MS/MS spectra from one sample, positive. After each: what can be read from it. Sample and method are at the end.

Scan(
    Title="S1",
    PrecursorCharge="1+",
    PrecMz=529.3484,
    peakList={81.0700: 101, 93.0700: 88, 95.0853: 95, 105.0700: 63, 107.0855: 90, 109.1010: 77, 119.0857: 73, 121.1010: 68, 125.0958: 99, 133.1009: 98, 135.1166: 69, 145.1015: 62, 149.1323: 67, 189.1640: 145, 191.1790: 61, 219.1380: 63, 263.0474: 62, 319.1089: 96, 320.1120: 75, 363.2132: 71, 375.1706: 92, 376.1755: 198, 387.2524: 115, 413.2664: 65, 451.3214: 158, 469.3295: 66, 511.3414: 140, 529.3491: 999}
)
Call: Best ion formula, uncertain: C30H50NaO6+. This scan alone may not settle the call. Confidence 0.83. Retention time: 6.9 min.
Annotated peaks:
m/z 81.0700 C6H9+
m/z 93.0700 C7H9+
m/z 95.0853 C7H11+
m/z 105.0700 C8H9+
m/z 107.0855 C8H11+
m/z 109.1010 C8H13+
m/z 119.0857 C9H11+
m/z 135.1166 C10H15+
m/z 145.1015 C11H13+
m/z 149.1323 C11H17+
m/z 189.1640 C14H21+
m/z 191.1790 C14H23+
m/z 219.1380 C14H19O2+
m/z 363.2132 C19H32NaO5+
m/z 387.2524 C24H35O4+
m/z 413.2664 C24H38NaO4+
m/z 451.3214 C30H43O3+ (H7NaO3 lost)
m/z 469.3295 C28H46NaO4+ (C2H4O2 lost)
m/z 511.3414 C30H48NaO5+ (H2O lost)
m/z 529.3491 C30H50NaO6+ (precursor)

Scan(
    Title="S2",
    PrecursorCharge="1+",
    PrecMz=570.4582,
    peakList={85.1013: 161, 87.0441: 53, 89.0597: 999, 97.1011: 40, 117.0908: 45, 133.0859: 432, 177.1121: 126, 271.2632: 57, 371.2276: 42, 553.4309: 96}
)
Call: Ion C29H64NO9+, likely [M+NH4]+ of C29H60O9; structure open. Class: Organooxygen compounds. Confidence 0.98. Retention time: 6.9 min.
Annotated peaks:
m/z 85.1013 C6H13+
m/z 87.0441 C4H7O2+
m/z 89.0597 C4H9O2+
m/z 97.1011 C7H13+
m/z 117.0908 C6H13O2+
m/z 177.1121 C8H17O4+
m/z 271.2632 C17H35O2+
m/z 371.2276 C16H35O9+
m/z 553.4309 C29H61O9+ (NH3 lost)
Structure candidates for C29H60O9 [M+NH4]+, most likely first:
CCCCCCCCCCCCCOCCOCCOCCOCCOCCOCCOCCOCCO 0.24
CCCCCCCCCCCCOCCOCCOCCOCCOCCOCCOCCOCCOC 0.04
CC(C)CCCCCCCCCCOCCOCCOCCOCCOCCOCCOCCOCCO 0.03
not listed 0.69

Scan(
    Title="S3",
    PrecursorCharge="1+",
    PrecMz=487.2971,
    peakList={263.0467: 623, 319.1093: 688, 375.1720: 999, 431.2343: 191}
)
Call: Tentatively CC(C)(C)c1cc2c(c(C(C)(C)C)c1)OP(=O)(O)Oc1c(cc(C(C)(C)C)cc1C(C)(C)C)C2 (C29H43O4P, [M+H]+). Confidence 0.54. Retention time: 6.9 min.
Annotated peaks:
m/z 263.0467 C13H12O4P+
m/z 319.1093 C17H20O4P+
m/z 375.1720 C21H28O4P+
m/z 431.2343 C25H36O4P+ (C4H8 lost)
Structure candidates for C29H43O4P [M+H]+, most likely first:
CC(C)(C)c1cc2c(c(C(C)(C)C)c1)OP(=O)(O)Oc1c(cc(C(C)(C)C)cc1C(C)(C)C)C2 0.54
CC(C)(C)c1ccc2c(C(C)(C)C)c1Cc1c(C(C)(C)C)ccc(c1C(C)(C)C)OP(=O)(O)O2 0.04
COP1(=O)Oc2c(cc(C(C)(C)C)cc2C(C)(C)C)-c2cc(C(C)(C)C)cc(C(C)(C)C)c2O1 0.04
CC(C)(C)c1cc2c(c(C(C)(C)C)c1)Cc1c(cc(C(C)(C)C)cc1C(C)(C)C)OP(=O)(O)O2 0.04
not listed 0.34

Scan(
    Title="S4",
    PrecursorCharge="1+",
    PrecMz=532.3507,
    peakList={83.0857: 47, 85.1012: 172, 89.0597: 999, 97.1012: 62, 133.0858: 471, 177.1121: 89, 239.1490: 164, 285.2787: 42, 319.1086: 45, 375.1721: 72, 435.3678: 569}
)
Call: Likely CCCCCCCCCCCCCCOCCOCCOCCOCCOCCOS(=O)(=O)O or a close isomer (C24H50O9S, [M+NH4]+). Confidence 0.71. Retention time: 6.9 min.
Annotated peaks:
m/z 83.0857 C6H11+
m/z 85.1012 C6H13+
m/z 89.0597 C4H9O2+
m/z 97.1012 C7H13+
m/z 177.1121 C8H17O4+
m/z 239.1490 C10H23O6+
m/z 285.2787 C18H37O2+
m/z 435.3678 C24H51O6+ (H3NO3S lost)
Structure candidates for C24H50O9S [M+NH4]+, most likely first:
CCCCCCCCCCCCCCOCCOCCOCCOCCOCCOS(=O)(=O)O 0.71
not listed 0.29

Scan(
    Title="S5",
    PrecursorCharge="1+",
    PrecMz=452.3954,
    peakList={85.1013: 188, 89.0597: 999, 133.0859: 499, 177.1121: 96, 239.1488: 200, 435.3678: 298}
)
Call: [M+NH4]+ of C24H50O6; a weak lead is CCCCCCCCCCCCCCOCCOCCOCCOCCOCCO or something close to it. Confidence 0.54. Retention time: 7.0 min.
Annotated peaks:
m/z 85.1013 C6H13+
m/z 239.1488 C10H23O6+
m/z 435.3678 C24H51O6+ (NH3 lost)
Structure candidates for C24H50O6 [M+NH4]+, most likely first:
CCCCCCCCCCCCCCOCCOCCOCCOCCOCCO 0.54
not listed 0.46

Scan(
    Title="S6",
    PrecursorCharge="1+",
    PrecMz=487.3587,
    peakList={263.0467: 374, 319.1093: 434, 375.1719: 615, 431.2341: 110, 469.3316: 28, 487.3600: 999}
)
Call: Best ion formula, uncertain: C25H52NaO7+. This ion alone may not settle the call. Retention time: 7.0 min.

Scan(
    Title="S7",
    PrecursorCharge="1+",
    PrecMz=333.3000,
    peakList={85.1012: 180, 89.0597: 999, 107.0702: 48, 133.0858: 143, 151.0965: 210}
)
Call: [M+H]+ of C19H40O4; a weak lead is 2-[2-(2-tridecoxyethoxy)ethoxy]ethanol, CCCCCCCCCCCCCOCCOCCOCCO or something close to it. Class: Organooxygen compounds. Confidence 0.62. Retention time: 7.0 min.
Annotated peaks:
m/z 85.1012 C6H13+
m/z 107.0702 C4H11O3+
m/z 151.0965 C6H15O4+
Structure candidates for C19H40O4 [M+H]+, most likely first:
2-[2-(2-tridecoxyethoxy)ethoxy]ethanol, CCCCCCCCCCCCCOCCOCCOCCO 0.62
2-[2-[2-(11-methyldodecoxy)ethoxy]ethoxy]ethanol, CC(C)CCCCCCCCCCOCCOCCOCCO 0.04
not listed 0.34

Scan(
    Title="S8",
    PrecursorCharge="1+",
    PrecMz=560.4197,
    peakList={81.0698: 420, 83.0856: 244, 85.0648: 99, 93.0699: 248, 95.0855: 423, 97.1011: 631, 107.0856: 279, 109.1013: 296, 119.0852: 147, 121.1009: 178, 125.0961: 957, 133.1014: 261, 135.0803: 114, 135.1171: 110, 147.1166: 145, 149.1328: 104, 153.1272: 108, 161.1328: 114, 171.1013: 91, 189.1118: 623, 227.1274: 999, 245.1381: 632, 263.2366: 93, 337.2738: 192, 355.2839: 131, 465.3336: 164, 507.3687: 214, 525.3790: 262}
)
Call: Small ions: 161.1328 C12H17+, 153.1272 C10H17O+, 149.1328 C11H17+, 147.1166 C11H15+, 135.1171 C10H15+, 119.0852 C9H11+, 109.1013 C8H13+, 107.0856 C8H11+, 97.1011 C7H13+, 95.0855 C7H11+, 93.0699 C7H9+, 85.0648 C5H9O+, 83.0856 C6H11+, 81.0698 C6H9+. Retention time: 7.0 min.

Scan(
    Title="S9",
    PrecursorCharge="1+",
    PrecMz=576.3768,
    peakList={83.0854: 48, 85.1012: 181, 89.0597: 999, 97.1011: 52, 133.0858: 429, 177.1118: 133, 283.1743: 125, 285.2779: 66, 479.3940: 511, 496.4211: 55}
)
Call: [M+NH4]+ of C26H54O10S; a weak lead is CCCCCCCCCCCCCCOCCOCCOCCOCCOCCOCCOS(=O)(=O)O or something close to it. Class: Organic sulfuric acids and derivatives. Confidence 0.53. Retention time: 7.0 min.
Annotated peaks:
m/z 83.0854 C6H11+
m/z 85.1012 C6H13+
m/z 89.0597 C4H9O2+
m/z 97.1011 C7H13+
m/z 177.1118 C8H17O4+
m/z 283.1743 C12H27O7+
m/z 285.2779 C18H37O2+
m/z 479.3940 C26H55O7+ (H3NO3S lost)
Structure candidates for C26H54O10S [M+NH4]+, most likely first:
CCCCCCCCCCCCCCOCCOCCOCCOCCOCCOCCOS(=O)(=O)O 0.53
not listed 0.47

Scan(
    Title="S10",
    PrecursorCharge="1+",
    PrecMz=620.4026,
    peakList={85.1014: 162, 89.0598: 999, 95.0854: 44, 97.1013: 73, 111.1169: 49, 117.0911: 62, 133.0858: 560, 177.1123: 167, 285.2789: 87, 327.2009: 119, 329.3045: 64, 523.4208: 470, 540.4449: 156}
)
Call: Likely CCCCCCCCCCCCCCOCCOCCOCCOCCOCCOCCOCCOS(=O)(=O)O or a close isomer (C28H58O11S, [M+NH4]+). Class: Organic sulfuric acids and derivatives. Confidence 0.72. Retention time: 7.0 min.
Annotated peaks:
m/z 85.1014 C6H13+
m/z 89.0598 C4H9O2+
m/z 95.0854 C7H11+
m/z 97.1013 C7H13+
m/z 111.1169 C8H15+
m/z 117.0911 C6H13O2+
m/z 177.1123 C8H17O4+
m/z 285.2789 C18H37O2+
m/z 327.2009 C14H31O8+
m/z 329.3045 C20H41O3+
m/z 523.4208 C28H59O8+ (H3NO3S lost)
Structure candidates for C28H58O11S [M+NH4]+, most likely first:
CCCCCCCCCCCCCCOCCOCCOCCOCCOCCOCCOCCOS(=O)(=O)O 0.72
not listed 0.28

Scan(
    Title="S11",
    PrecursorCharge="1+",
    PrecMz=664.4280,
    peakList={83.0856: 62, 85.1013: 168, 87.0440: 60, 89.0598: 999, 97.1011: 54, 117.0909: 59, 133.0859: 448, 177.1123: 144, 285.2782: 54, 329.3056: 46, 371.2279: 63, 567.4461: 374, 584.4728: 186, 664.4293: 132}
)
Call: [M+NH4]+ of C30H62O12S; a weak lead is CCCCCCCCCCCCCCOCCOCCOCCOCCOCCOCCOCCOCCOS(=O)(=O)O or something close to it. Class: Organic sulfuric acids and derivatives. Confidence 0.69. Retention time: 7.0 min.
Annotated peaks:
m/z 83.0856 C6H11+
m/z 85.1013 C6H13+
m/z 87.0440 C4H7O2+
m/z 89.0598 C4H9O2+
m/z 97.1011 C7H13+
m/z 117.0909 C6H13O2+
m/z 177.1123 C8H17O4+
m/z 285.2782 C18H37O2+
m/z 329.3056 C20H41O3+
m/z 371.2279 C16H35O9+
m/z 567.4461 C30H63O9+ (H3NO3S lost)
m/z 664.4293 C30H66NO12S+ (precursor)
Structure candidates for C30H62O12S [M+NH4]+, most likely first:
CCCCCCCCCCCCCCOCCOCCOCCOCCOCCOCCOCCOCCOS(=O)(=O)O 0.69
not listed 0.31

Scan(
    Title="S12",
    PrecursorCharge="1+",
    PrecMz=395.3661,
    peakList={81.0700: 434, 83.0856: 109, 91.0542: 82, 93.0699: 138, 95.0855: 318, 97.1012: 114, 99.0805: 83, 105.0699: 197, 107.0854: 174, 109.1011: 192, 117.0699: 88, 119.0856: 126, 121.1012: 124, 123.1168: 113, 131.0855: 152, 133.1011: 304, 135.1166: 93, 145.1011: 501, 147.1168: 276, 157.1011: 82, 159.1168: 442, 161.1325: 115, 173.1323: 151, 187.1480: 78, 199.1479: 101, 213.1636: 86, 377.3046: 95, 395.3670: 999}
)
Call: Ion C29H47+, likely [M+H-2H2O]+ of C29H50O2; structure open. Class: Steroids and steroid derivatives. Confidence 0.85. Retention time: 7.1 min.
Annotated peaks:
m/z 81.0700 C6H9+
m/z 83.0856 C6H11+
m/z 91.0542 C7H7+
m/z 93.0699 C7H9+
m/z 95.0855 C7H11+
m/z 97.1012 C7H13+
m/z 105.0699 C8H9+
m/z 107.0854 C8H11+
m/z 109.1011 C8H13+
m/z 117.0699 C9H9+
m/z 119.0856 C9H11+
m/z 123.1168 C9H15+
m/z 131.0855 C10H11+
m/z 135.1166 C10H15+
m/z 145.1011 C11H13+
m/z 147.1168 C11H15+
m/z 157.1011 C12H13+
m/z 159.1168 C12H15+
m/z 161.1325 C12H17+
m/z 173.1323 C13H17+
m/z 187.1480 C14H19+
m/z 199.1479 C15H19+
m/z 213.1636 C16H21+
m/z 395.3670 C29H47+ (precursor)

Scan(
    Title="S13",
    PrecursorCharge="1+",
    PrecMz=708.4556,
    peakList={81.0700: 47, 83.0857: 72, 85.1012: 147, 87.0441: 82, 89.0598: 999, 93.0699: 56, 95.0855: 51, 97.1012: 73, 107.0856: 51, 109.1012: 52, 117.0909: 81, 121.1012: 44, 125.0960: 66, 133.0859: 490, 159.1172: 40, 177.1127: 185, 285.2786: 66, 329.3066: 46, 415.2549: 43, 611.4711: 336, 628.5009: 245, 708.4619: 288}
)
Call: [M+NH4]+ of C32H66O13S; a weak lead is CCCCCCCCCCCCCCOCCOCCOCCOCCOCCOCCOCCOCCOCCOS(=O)(=O)O or something close to it. Class: Organic sulfuric acids and derivatives. Confidence 0.56. Retention time: 7.1 min.
Annotated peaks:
m/z 81.0700 C6H9+
m/z 83.0857 C6H11+
m/z 85.1012 C6H13+
m/z 87.0441 C4H7O2+
m/z 89.0598 C4H9O2+
m/z 93.0699 C7H9+
m/z 95.0855 C7H11+
m/z 97.1012 C7H13+
m/z 107.0856 C8H11+
m/z 109.1012 C8H13+
m/z 117.0909 C6H13O2+
m/z 159.1172 C12H15+
m/z 177.1127 C8H17O4+
m/z 285.2786 C18H37O2+
m/z 415.2549 C18H39O10+
m/z 611.4711 C32H67O10+ (H3NO3S lost)
m/z 708.4619 C32H70NO13S+ (precursor)
Structure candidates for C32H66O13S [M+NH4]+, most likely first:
CCCCCCCCCCCCCCOCCOCCOCCOCCOCCOCCOCCOCCOCCOS(=O)(=O)O 0.56
not listed 0.44

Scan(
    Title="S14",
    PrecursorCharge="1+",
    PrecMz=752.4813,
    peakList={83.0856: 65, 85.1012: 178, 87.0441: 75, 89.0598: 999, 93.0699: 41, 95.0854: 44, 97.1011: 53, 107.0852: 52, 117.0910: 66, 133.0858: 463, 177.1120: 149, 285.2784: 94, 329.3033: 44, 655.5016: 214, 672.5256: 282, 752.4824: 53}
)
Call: [M+NH4]+ of C34H70O14S; a weak lead is CCCCCCCCCCCCCCOCCOCCOCCOCCOCCOCCOCCOCCOCCOCCOS(=O)(=O)O or something close to it. Confidence 0.56. Retention time: 7.1 min.
Annotated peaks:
m/z 83.0856 C6H11+
m/z 85.1012 C6H13+
m/z 87.0441 C4H7O2+
m/z 89.0598 C4H9O2+
m/z 93.0699 C7H9+
m/z 95.0854 C7H11+
m/z 97.1011 C7H13+
m/z 107.0852 C8H11+
m/z 117.0910 C6H13O2+
m/z 177.1120 C8H17O4+
m/z 285.2784 C18H37O2+
m/z 655.5016 C34H71O11+ (H3NO3S lost)
m/z 752.4824 C34H74NO14S+ (precursor)
Structure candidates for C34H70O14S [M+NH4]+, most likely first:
CCCCCCCCCCCCCCOCCOCCOCCOCCOCCOCCOCCOCCOCCOCCOS(=O)(=O)O 0.56
not listed 0.44

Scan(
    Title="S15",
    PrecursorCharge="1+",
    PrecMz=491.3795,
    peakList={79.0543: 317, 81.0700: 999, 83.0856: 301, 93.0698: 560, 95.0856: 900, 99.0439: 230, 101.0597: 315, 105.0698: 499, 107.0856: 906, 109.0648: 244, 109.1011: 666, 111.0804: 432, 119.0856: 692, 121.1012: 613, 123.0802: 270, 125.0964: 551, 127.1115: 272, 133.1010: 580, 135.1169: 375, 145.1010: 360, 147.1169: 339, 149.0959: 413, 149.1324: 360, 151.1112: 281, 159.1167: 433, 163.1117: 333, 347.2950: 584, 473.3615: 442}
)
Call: Small ions: 163.1117 C11H15O+, 159.1167 C12H15+, 149.1324 C11H17+, 149.0959 C10H13O+, 147.1169 C11H15+, 145.1010 C11H13+, 135.1169 C10H15+, 119.0856 C9H11+, 111.0804 C7H11O+, 109.1011 C8H13+, 109.0648 C7H9O+, 107.0856 C8H11+, 105.0698 C8H9+, 101.0597 C5H9O2+, 99.0439 C5H7O2+, 95.0856 C7H11+, 93.0698 C7H9+, 83.0856 C6H11+, 81.0700 C6H9+, 79.0543 C6H7+. Tentative formulas, best first: C24H51N4O6+ (95% of fragment height). Retention time: 7.1 min.

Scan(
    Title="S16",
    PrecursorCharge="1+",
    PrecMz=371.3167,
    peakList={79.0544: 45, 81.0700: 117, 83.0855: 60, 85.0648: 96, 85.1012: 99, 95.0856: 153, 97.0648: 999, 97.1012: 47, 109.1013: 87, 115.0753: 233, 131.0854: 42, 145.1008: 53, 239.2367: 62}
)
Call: Best ion formula, uncertain: C22H43O4+. This ion alone may not settle the call. Confidence 0.89. Retention time: 7.1 min.
Annotated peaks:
m/z 79.0544 C6H7+
m/z 81.0700 C6H9+
m/z 83.0855 C6H11+
m/z 85.0648 C5H9O+
m/z 85.1012 C6H13+
m/z 95.0856 C7H11+
m/z 97.0648 C6H9O+
m/z 97.1012 C7H13+
m/z 109.1013 C8H13+
m/z 115.0753 C6H11O2+
m/z 131.0854 C10H11+
m/z 145.1008 C11H13+
m/z 239.2367 C16H31O+

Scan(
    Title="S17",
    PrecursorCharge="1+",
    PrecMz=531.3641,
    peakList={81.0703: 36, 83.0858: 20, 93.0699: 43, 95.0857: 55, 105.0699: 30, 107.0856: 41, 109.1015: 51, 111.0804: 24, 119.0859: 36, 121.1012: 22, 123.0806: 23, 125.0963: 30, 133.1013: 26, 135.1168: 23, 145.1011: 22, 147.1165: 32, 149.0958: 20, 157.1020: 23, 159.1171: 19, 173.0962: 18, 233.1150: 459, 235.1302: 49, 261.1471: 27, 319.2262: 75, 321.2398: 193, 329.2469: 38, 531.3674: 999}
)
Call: Composition C30H52NaO6+; not identified further. This scan alone may not settle the call. Confidence 0.91. Retention time: 7.1 min.
Annotated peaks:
m/z 81.0703 C6H9+
m/z 83.0858 C6H11+
m/z 93.0699 C7H9+
m/z 95.0857 C7H11+
m/z 105.0699 C8H9+
m/z 107.0856 C8H11+
m/z 109.1015 C8H13+
m/z 111.0804 C7H11O+
m/z 119.0859 C9H11+
m/z 135.1168 C10H15+
m/z 145.1011 C11H13+
m/z 147.1165 C11H15+
m/z 149.0958 C10H13O+
m/z 157.1020 C12H13+
m/z 159.1171 C12H15+
m/z 173.0962 C12H13O+
m/z 233.1150 C12H18NaO3+
m/z 235.1302 C12H20NaO3+
m/z 261.1471 C14H22NaO3+
m/z 319.2262 C20H31O3+
m/z 321.2398 C18H34NaO3+
m/z 329.2469 C22H33O2+
m/z 531.3674 C30H52NaO6+ (precursor)

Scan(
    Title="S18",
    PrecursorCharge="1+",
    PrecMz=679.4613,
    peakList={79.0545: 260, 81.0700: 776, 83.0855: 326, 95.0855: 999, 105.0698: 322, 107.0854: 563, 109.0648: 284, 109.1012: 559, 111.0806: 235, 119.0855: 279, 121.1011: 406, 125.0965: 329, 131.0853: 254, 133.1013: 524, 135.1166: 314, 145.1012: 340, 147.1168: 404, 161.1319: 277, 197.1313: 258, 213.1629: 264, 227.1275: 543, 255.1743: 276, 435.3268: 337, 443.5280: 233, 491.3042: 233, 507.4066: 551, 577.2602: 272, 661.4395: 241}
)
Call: Small ions: 161.1319 C12H17+, 147.1168 C11H15+, 145.1012 C11H13+, 135.1166 C10H15+, 131.0853 C10H11+, 119.0855 C9H11+, 111.0806 C7H11O+, 109.1012 C8H13+, 109.0648 C7H9O+, 107.0854 C8H11+, 105.0698 C8H9+, 95.0855 C7H11+, 83.0855 C6H11+, 81.0700 C6H9+, 79.0545 C6H7+. Tentative formulas, best first: C39H69O5P2+ (96% of fragment height). Retention time: 7.2 min.

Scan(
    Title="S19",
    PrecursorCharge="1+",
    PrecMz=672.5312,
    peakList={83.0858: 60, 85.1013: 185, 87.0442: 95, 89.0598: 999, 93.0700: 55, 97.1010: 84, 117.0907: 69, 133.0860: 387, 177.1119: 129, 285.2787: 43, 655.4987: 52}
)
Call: Small ions: 97.1010 C7H13+, 93.0700 C7H9+, 89.0598 C4H9O2+, 87.0442 C4H7O2+, 85.1013 C6H13+, 83.0858 C6H11+. Retention time: 7.2 min.

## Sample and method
Organism listed for the study: Homo sapiens
Acquired on: Q Exactive
Extract: ethanol
Setting: house
Material: surface swab
Study: Homechem LCMS data
